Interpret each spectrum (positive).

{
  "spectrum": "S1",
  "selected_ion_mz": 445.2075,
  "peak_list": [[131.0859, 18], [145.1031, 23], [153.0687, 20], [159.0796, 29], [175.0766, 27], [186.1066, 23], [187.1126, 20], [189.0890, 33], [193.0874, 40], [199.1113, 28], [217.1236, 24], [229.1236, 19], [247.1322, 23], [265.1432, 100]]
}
Likely dihydrophaseic acid 4-O-glucoside, CC(C=CC1(O)C2(C)COC1(C)CC(OC1OC(CO)C(O)C(O)C1O)C2)=CC(=O)O or a close isomer (C21H32O10, [M+H]+). RT 2.8 min.

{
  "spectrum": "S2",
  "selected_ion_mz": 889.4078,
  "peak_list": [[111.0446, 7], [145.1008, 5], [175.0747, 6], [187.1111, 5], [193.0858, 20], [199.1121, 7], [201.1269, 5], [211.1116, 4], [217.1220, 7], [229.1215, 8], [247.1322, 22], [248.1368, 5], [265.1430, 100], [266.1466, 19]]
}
Likely dihydrophaseic acid 4-O-glucoside, CC(C=CC1(O)C2(C)COC1(C)CC(OC1OC(CO)C(O)C(O)C1O)C2)=CC(=O)O or a close isomer (C21H32O10, [2M+H]+). Another ion of the same compound would help confirm this. Confidence 0.75. RT 2.9 min.
Peak assignments: 111.0446: C6H7O2+ | 145.1008: C11H13+ | 175.0747: C11H11O2+ | 187.1111: C13H15O+ | 193.0858: C11H13O3+ | 199.1121: C14H15O+ | 201.1269: C14H17O+ | 211.1116: C15H15O+ | 217.1220: C14H17O2+ | 229.1215: C15H17O2+ | 247.1322: C15H19O3+ | 265.1430: C15H21O4+

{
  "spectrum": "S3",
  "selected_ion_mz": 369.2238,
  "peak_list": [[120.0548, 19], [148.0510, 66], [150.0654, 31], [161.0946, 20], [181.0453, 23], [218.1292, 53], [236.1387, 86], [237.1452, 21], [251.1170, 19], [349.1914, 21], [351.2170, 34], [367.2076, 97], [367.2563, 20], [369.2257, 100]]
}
By mass alone: 120.0548 C6H6N3+. RT 3.2 min.

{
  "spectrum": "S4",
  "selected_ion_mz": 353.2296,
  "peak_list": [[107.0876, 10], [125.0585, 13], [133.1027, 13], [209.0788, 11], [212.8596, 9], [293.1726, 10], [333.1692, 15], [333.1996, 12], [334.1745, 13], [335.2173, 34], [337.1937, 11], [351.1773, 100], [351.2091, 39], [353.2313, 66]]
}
Best ion formula, uncertain: C20H33O5+. This spectrum alone may not be enough to confirm it. RT 3.5 min.

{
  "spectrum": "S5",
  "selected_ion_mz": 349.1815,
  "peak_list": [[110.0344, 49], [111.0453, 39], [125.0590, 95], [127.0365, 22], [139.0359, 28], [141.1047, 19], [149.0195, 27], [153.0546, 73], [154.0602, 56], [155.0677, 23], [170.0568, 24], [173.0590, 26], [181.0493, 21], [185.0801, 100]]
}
By mass alone: 154.0602 C6H8N3O2+, 110.0344 C4H4N3O+. RT 2.8 min.

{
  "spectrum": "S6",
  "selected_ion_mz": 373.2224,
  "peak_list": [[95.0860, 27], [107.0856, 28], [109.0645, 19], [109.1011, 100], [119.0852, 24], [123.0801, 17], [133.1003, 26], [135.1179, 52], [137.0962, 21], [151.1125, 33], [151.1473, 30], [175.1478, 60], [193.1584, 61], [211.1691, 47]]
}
Ion C19H33O7+, likely [M+H]+ of C19H32O7; structure open. Class: Fatty Acyls. Confidence 0.95. RT 3.4 min.
Ranked candidates for C19H32O7 [M+H]+: CC1=CC(=O)CC(C)(C)C1CCC(C)OC1OC(CO)C(O)C(O)C1O: 12% | something else: 88%
Peak assignments: 95.0860: C7H11+ | 107.0856: C8H11+ | 109.0645: C7H9O+ | 109.1011: C8H13+ | 119.0852: C9H11+ | 123.0801: C8H11O+ | 133.1003: C10H13+ | 137.0962: C9H13O+ | 151.1125: C10H15O+ | 151.1473: C11H19+ | 175.1478: C13H19+ | 193.1584: C13H21O+ | 211.1691: C13H23O2+

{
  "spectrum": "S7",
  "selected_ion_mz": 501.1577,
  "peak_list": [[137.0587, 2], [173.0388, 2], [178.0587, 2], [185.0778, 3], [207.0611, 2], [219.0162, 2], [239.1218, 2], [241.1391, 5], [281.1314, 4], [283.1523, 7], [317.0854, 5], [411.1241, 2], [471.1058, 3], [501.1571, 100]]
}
Best ion formula, uncertain: C20H30NaO13+. A better scan would help confirm this. RT 2.7 min.

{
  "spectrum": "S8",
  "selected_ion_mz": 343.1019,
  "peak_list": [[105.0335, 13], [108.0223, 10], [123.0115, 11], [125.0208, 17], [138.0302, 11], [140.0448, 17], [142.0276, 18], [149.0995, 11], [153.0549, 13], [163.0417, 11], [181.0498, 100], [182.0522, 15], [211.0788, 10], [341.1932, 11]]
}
Ion C15H19O9+, likely [M+H]+ of C15H18O9; structure open. Confidence 0.81. RT 3.1 min.
Peak assignments: 105.0335: C7H5O+ | 138.0302: C7H6O3+• | 153.0549: C8H9O3+ | 181.0498: C9H9O4+

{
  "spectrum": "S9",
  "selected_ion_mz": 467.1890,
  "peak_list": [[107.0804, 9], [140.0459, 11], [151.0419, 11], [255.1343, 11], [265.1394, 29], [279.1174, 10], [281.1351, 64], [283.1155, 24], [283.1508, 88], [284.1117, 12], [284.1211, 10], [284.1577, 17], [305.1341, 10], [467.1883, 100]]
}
Likely dihydrophaseic acid 4-O-glucoside, CC(C=CC1(O)C2(C)COC1(C)CC(OC1OC(CO)C(O)C(O)C1O)C2)=CC(=O)O or a close isomer (C21H32O10, [M+Na]+). Another ion of the same compound would help confirm this. Confidence 0.73. RT 2.9 min.
Peak assignments: 140.0459: C7H8O3+• | 255.1343: C15H20NaO2+ | 265.1394: C13H22NaO4+ | 281.1351: C13H22NaO5+ | 283.1155: C12H20NaO6+ | 283.1508: C13H24NaO5+ | 305.1341: C15H22NaO5+ | 467.1883: C21H32NaO10+ precursor

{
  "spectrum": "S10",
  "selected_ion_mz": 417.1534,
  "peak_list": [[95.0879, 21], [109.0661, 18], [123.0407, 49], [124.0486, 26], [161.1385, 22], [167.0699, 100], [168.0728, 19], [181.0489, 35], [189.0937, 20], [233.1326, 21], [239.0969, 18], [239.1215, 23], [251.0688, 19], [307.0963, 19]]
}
No confident match or formula. RT 3.1 min.

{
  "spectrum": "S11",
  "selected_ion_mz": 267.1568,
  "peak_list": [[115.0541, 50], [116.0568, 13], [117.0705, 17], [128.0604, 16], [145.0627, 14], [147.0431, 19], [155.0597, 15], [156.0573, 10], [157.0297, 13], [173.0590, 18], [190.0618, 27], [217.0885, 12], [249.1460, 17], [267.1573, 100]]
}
Precursor loses H2O to 249.1460. RT 3.3 min.

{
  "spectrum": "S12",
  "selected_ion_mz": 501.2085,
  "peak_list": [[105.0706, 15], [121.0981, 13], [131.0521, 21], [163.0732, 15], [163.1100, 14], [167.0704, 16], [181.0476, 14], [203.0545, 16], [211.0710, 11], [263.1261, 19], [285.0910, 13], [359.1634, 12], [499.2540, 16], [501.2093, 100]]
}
Best ion formula, uncertain: C25H34NaO9+. Another ion of the same compound would help confirm this. RT 3.4 min.

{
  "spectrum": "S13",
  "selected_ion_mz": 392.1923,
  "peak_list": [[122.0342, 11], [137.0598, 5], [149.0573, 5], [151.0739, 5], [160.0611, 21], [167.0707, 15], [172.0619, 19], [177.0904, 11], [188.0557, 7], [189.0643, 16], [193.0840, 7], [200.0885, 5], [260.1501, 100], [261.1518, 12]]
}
Best ion formula, uncertain: C18H26N5O5+. A better scan would help confirm this. Confidence 0.80. RT 3.2 min.
Ranked candidates for C18H25N5O5 [M+H]+: CCCCCC(O)C#Cc1nc(N)c2ncn(C3OC(CO)C(O)C3O)c2n1: 10% | CC(C)CC(C)(O)C#Cc1nc(N)c2ncn(C3OC(CO)C(O)C3O)c2n1: 3% | something else: 87%
Peak assignments: 122.0342: C5H4N3O+ | 137.0598: C8H9O2+ | 167.0707: C9H11O3+ | 172.0619: C8H6N5+ | 177.0904: C11H13O2+ | 260.1501: C13H18N5O+

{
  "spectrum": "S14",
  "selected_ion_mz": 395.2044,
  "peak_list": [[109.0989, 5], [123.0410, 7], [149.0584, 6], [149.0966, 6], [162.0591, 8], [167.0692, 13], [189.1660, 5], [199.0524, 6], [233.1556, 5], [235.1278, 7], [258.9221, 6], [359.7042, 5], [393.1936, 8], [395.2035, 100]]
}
The ion is C19H32NaO7+. Another ion of the same compound would help confirm this. RT 3.4 min.

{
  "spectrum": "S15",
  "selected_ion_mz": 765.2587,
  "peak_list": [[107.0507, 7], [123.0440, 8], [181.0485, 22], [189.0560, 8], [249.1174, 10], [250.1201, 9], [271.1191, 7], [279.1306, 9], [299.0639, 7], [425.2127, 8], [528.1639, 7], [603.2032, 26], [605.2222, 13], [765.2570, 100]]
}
Likely Eleutheroside E, COc1cc(C2OCC3C(c4cc(OC)c(OC5OC(CO)C(O)C(O)C5O)c(OC)c4)OCC23)cc(OC)c1OC1OC(CO)C(O)C(O)C1O or a close isomer (C34H46O18, [M+Na]+). Class: Lignan glycosides. Confidence 0.90. RT 3.0 min.
Ranked candidates for C34H46O18 [M+Na]+: Eleutheroside E, COc1cc(C2OCC3C(c4cc(OC)c(OC5OC(CO)C(O)C(O)C5O)c(OC)c4)OCC23)cc(OC)c1OC1OC(CO)C(O)C(O)C1O: 25% | something else: 75%
Peak assignments: 123.0440: C7H7O2+ | 181.0485: C9H9O4+ | 250.1201: C14H18O4+• | 271.1191: C13H19O6+ | 425.2127: C20H34NaO8+ | 603.2032: C28H36NaO13+ | 765.2570: C34H46NaO18+ precursor

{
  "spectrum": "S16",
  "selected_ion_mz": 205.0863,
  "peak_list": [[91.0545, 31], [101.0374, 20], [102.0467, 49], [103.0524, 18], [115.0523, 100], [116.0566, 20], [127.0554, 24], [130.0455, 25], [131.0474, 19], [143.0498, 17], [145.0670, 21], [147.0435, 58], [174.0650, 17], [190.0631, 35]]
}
Best ion formula, uncertain: C12H13O3+. Some main peaks are unassigned, so the spectrum may be mixed. RT 3.4 min.

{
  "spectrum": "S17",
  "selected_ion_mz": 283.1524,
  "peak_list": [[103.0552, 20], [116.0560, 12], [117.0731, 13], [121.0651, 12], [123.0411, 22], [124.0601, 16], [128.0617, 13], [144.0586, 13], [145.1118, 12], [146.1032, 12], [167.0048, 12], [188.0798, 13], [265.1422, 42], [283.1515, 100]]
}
Precursor loses H2O to 265.1422. By mass alone: 121.0651 C8H9O+, 103.0552 C8H7+. RT 2.8 min.

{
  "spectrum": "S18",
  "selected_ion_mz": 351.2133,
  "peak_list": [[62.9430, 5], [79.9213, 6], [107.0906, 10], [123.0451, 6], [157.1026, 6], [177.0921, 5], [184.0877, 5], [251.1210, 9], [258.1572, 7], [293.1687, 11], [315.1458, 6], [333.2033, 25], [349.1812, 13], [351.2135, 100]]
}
Precursor loses H2O to 333.2033. RT 3.6 min.

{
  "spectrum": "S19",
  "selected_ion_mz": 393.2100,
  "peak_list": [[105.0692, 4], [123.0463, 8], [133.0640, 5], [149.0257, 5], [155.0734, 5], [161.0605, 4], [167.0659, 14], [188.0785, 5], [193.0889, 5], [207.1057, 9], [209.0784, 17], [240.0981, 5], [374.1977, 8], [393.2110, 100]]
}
By mass alone: 105.0692 C8H9+. RT 2.8 min.

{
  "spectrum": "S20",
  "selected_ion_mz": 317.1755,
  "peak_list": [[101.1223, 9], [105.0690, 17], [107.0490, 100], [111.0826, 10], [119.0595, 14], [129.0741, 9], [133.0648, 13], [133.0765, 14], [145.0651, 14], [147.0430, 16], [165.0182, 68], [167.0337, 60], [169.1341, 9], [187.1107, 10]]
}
Ion C19H25O4+, likely [M+H]+ of C19H24O4; structure open. Confidence 0.79. RT 3.4 min.
Peak assignments: 105.0690: C8H9+ | 107.0490: C7H7O+ | 133.0648: C9H9O+ | 145.0651: C10H9O+ | 147.0430: C9H7O2+ | 165.0182: C8H5O4+ | 167.0337: C8H7O4+ | 187.1107: C13H15O+

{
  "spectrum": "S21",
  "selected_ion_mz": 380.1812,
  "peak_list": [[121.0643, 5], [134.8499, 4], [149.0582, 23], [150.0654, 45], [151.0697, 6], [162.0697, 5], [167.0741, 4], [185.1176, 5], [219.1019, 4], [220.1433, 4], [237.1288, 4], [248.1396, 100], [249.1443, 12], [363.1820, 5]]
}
Tentatively CCCCCC(=O)Cc1cnc2ccn(C3OC(CO)C(O)C3O)c(=O)n12 (C18H25N3O6, [M+H]+). Confidence 0.56. RT 3.4 min.
Ranked candidates for C18H25N3O6 [M+H]+: CCCCCC(=O)Cc1cnc2ccn(C3OC(CO)C(O)C3O)c(=O)n12: 56% | something else: 44%
Peak assignments: 121.0643: C8H9O+ | 149.0582: C7H7N3O+• | 150.0654: C7H8N3O+ | 185.1176: C10H17O3+ | 248.1396: C13H18N3O2+

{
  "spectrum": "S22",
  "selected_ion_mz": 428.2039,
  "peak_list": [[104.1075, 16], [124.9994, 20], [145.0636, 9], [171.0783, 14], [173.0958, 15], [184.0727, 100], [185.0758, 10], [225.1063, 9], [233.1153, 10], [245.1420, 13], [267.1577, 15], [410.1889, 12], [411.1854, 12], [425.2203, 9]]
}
Tentatively the lipid LPC 9:1;O2 (C17H34NO9P, [M+H]+). Confidence 0.58. RT 3.0 min.
Peak assignments: 104.1075: C5H14NO+ | 124.9994: C2H6O4P+ | 171.0783: C5H16O4P+ | 173.0958: C12H13O+ | 184.0727: C5H15NO4P+ | 245.1420: C15H19NO2+• | 267.1577: C15H23O4+

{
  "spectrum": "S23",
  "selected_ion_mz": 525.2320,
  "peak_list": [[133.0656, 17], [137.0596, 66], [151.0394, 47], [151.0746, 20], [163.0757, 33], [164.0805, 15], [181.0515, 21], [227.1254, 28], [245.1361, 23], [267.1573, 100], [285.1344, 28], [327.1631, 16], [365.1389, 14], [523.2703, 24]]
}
Best ion formula, uncertain: C26H37O11+. Confidence 0.58. RT 3.3 min.
Ranked candidates for C26H36O11 [M+H]+: Secoisolariciresinol monoglucoside, COc1cc(CC(CO)C(COC2OC(CO)C(O)C(O)C2O)Cc2ccc(O)c(OC)c2)ccc1O: 38% | COc1cc(CC(CO)C(CO)Cc2ccc(OC3OC(CO)C(O)C(O)C3O)c(OC)c2)ccc1O: 5% | something else: 57%
Peak assignments: 133.0656: C9H9O+ | 137.0596: C8H9O2+ | 151.0394: C8H7O3+ | 151.0746: C9H11O2+ | 163.0757: C10H11O2+ | 267.1573: C15H23O4+ | 285.1344: C14H21O6+ | 327.1631: C13H27O9+

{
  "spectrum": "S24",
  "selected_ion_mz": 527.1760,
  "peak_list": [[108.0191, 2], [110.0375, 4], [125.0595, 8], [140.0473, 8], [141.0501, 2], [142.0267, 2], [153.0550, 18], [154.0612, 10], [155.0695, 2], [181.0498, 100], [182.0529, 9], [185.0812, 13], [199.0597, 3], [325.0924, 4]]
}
Tentatively COc1cc(C(=O)OCC2OC(Oc3cc(OC)c(OC)c(OC)c3)C(O)C(O)C2O)cc(OC)c1O or a related isomer (C24H30O13, [M+H]+). Class: Tannins. Confidence 0.53. RT 3.5 min.
Ranked candidates for C24H30O13 [M+H]+: COc1cc(C(=O)OCC2OC(Oc3cc(OC)c(OC)c(OC)c3)C(O)C(O)C2O)cc(OC)c1O: 12% | COc1cc(OC)c(OC2OC(COC(=O)c3cc(OC)c(O)c(OC)c3)C(O)C(O)C2O)c(OC)c1 (in silico): 4% | something else: 84%
Peak assignments: 125.0595: C7H9O2+ | 153.0550: C8H9O3+ | 181.0498: C9H9O4+ | 185.0812: C9H13O4+

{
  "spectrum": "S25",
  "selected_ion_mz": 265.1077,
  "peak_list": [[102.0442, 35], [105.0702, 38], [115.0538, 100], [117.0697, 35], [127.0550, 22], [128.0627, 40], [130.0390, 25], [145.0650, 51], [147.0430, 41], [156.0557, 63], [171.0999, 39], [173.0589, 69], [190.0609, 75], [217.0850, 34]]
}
Ion C14H17O5+, likely [M+H]+ of C14H16O5; structure open. Confidence 0.74. RT 3.3 min.
Ranked candidates for C14H16O5 [M+H]+: COC(=O)C=CC=Cc1cc(OC)c(O)c(OC)c1: 10% | something else: 90%
Peak assignments: 105.0702: C8H9+ | 115.0538: C9H7+ | 117.0697: C9H9+ | 127.0550: C10H7+ | 128.0627: C10H8+• | 145.0650: C10H9O+ | 147.0430: C9H7O2+ | 173.0589: C11H9O2+ | 217.0850: C13H13O3+

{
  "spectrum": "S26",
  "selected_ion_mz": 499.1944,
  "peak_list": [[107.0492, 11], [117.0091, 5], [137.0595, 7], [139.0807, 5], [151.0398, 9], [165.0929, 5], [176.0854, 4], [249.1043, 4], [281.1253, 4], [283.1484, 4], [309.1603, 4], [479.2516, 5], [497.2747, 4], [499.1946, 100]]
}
The ion is C25H32NaO9+. Another ion of the same compound would help confirm this. RT 3.5 min.

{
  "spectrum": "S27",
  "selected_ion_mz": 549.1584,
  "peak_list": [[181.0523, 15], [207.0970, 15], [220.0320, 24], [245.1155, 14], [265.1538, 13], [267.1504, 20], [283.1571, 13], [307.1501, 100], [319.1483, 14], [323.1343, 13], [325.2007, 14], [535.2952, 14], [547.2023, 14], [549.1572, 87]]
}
Best ion formula, uncertain: C24H30NaO13+. A better scan would help confirm this. RT 3.5 min.

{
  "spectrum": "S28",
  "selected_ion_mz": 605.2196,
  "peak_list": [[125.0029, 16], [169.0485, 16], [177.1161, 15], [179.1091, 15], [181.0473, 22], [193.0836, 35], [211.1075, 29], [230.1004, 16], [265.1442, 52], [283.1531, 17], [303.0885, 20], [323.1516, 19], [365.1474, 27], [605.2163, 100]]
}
Best ion formula, uncertain: C28H38NaO13+. A better scan would help confirm this. RT 2.9 min.

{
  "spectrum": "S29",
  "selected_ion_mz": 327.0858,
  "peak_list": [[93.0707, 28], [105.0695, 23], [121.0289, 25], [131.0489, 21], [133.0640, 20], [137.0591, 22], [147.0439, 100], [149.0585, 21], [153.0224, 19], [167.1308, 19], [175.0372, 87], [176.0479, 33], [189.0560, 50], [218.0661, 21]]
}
The ion is C18H15O6+. A better scan would help confirm this. Some main peaks are unassigned, so the spectrum may be mixed. RT 3.0 min.

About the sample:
Species named by the depositors: Homo sapiens
Mass spectrometer: maXis
Study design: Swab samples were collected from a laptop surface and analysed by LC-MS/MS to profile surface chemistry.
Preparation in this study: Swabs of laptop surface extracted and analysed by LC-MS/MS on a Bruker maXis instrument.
Setting: laptop surface
Material: laptop surface swab
Project: laptop v3
Keywords: Laptop
